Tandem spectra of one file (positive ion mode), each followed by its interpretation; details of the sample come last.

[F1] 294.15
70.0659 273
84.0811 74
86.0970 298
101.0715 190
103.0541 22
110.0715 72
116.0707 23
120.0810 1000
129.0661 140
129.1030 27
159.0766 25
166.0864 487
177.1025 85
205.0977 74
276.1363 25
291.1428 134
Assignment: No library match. No formula scored well. Fragments with one fitting formula: 120.0810 C8H10N+, 101.0715 C4H9N2O+, 86.0970 C5H12N+. Possible markers: 120.0810 (phenylalanine immonium), 86.0970 (leucine or isoleucine immonium). Retention time: 1.4 min.

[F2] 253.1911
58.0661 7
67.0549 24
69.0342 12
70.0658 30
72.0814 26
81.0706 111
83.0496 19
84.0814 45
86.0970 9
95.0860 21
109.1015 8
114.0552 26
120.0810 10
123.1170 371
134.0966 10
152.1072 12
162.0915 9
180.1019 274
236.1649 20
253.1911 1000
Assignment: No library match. No formula scored well. Fragments with one fitting formula: 123.1170 C9H15+, 114.0552 C5H8NO2+, 84.0814 C5H10N+. Retention time: 1.5 min.

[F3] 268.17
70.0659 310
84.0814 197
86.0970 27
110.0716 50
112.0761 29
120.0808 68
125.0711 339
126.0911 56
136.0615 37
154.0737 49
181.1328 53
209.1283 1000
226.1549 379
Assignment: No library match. No formula scored well. Fragments with one fitting formula: 120.0808 C8H10N+, 84.0814 C5H10N+. Possible markers: 84.0814 (lysine or pipecolate immonium). Retention time: 1.6 min.

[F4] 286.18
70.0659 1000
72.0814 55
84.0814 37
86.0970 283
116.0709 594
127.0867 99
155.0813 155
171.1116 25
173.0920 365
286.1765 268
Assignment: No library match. No formula scored well. Fragments with one fitting formula: 116.0709 C5H10NO2+, 86.0970 C5H12N+, 72.0814 C4H10N+. Possible markers: 86.0970 (leucine or isoleucine immonium). Retention time: 1.6 min.

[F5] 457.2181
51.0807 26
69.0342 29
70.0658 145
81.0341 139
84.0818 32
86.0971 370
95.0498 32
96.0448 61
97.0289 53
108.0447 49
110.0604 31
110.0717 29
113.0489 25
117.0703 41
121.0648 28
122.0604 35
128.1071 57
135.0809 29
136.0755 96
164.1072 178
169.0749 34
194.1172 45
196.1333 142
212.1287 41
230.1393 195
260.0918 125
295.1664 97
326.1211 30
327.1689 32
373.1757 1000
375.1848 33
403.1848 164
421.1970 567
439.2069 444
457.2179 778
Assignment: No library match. No formula scored well. Fragments with one fitting formula: 164.1072 C10H14NO+, 86.0971 C5H12N+, 81.0341 C5H5O+. Possible markers: 86.0971 (leucine or isoleucine immonium). Retention time: 1.4 min.

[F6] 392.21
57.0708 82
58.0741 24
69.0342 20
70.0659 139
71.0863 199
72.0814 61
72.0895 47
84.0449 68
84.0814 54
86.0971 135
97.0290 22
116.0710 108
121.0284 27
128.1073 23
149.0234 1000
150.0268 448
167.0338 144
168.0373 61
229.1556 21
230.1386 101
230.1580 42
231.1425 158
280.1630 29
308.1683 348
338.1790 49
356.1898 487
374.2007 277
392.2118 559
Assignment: Ion C17H31N2O8+, likely [M+H]+ of C17H30N2O8; structure open. Class: Carboxylic acids and derivatives. The selected precursor is its M+1 isotope peak. Retention time: 1.5 min.

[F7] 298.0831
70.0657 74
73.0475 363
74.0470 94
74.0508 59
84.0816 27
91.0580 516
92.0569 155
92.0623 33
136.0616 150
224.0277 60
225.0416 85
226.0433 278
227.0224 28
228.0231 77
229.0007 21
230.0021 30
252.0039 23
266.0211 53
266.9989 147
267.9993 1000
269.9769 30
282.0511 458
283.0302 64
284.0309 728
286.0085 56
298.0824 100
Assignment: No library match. No formula scored well. Fragments with one fitting formula: 136.0616 C5H6N5+, 70.0657 C4H8N+. Retention time: 1.5 min.

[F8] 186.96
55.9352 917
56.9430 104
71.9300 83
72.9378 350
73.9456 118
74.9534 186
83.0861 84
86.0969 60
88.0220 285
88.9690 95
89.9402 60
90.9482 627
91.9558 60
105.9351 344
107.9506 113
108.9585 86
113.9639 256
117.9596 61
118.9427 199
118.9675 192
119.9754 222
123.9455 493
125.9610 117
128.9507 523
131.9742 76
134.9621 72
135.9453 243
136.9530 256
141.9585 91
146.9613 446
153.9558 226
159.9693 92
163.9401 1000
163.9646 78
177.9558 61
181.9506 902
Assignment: Reads as inorganic or metal-containing ion. Retention time: 1.6 min.

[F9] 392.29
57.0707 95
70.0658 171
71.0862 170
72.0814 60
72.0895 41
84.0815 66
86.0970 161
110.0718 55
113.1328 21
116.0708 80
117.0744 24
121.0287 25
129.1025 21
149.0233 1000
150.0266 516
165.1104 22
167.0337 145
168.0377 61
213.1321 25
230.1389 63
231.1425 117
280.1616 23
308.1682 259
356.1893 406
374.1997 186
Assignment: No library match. No formula scored well. Fragments with one fitting formula: 149.0233 C8H5O3+, 86.0970 C5H12N+, 70.0658 C4H8N+. Possible markers: 149.0233 (phthalate), 86.0970 (leucine or isoleucine immonium), 70.0658 (proline immonium). Retention time: 1.6 min.

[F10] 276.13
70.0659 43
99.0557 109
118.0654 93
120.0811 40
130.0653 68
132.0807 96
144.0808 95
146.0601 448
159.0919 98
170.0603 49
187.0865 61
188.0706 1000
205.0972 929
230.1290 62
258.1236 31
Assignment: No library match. No formula scored well. Fragments with one fitting formula: 132.0807 C9H10N+, 99.0557 C4H7N2O+. Retention time: 1.5 min.

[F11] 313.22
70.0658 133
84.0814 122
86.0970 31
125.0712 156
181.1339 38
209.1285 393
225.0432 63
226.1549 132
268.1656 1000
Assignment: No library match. No formula scored well. Fragments with one fitting formula: 84.0814 C5H10N+. Retention time: 1.5 min.

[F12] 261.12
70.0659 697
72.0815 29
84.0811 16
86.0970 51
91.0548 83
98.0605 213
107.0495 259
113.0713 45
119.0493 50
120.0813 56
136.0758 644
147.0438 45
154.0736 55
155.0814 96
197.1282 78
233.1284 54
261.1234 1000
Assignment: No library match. No formula scored well. Fragments with one fitting formula: 136.0758 C8H10NO+, 107.0495 C7H7O+, 98.0605 C5H8NO+. Possible markers: 136.0758 (tyrosine immonium). Retention time: 1.5 min.

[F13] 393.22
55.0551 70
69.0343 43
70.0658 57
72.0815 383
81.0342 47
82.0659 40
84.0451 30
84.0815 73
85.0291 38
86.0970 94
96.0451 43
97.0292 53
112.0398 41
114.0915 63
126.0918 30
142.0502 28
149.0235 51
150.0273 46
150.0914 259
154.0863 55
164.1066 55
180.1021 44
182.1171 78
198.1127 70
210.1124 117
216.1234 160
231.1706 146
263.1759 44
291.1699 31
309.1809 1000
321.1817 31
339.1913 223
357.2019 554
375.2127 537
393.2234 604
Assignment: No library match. No formula scored well. Fragments with one fitting formula: 150.0914 C9H12NO+, 114.0915 C6H12NO+, 86.0970 C5H12N+. Retention time: 1.5 min.

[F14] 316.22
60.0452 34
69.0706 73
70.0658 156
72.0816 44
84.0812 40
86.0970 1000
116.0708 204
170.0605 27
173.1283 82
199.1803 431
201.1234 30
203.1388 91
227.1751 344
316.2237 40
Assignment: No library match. No formula scored well. Fragments with one fitting formula: 116.0708 C5H10NO2+, 86.0970 C5H12N+. Possible markers: 86.0970 (leucine or isoleucine immonium). Retention time: 1.6 min.

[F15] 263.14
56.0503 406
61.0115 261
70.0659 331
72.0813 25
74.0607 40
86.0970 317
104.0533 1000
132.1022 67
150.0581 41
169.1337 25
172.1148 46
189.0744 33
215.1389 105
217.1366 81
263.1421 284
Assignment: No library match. No formula scored well. Fragments with one fitting formula: 86.0970 C5H12N+. Possible markers: 86.0970 (leucine or isoleucine immonium). Retention time: 1.5 min.

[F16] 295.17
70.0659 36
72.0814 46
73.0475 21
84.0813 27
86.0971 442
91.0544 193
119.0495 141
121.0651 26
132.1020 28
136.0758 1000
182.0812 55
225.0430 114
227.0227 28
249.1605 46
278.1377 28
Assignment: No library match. No formula scored well. Fragments with one fitting formula: 91.0544 C7H7+, 86.0971 C5H12N+. Possible markers: 91.0544 (benzyl or tropylium), 86.0971 (leucine or isoleucine immonium). Retention time: 1.5 min.

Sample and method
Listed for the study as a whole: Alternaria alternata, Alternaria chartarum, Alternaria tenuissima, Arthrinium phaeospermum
Mass spectrometer: Q Exactive Plus
Preparation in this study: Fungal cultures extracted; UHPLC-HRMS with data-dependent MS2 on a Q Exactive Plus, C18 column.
Method: UHPLC-HRMS ddMS2 C18 Q Exactive Plus
Dataset: environmental fungi dataset 01
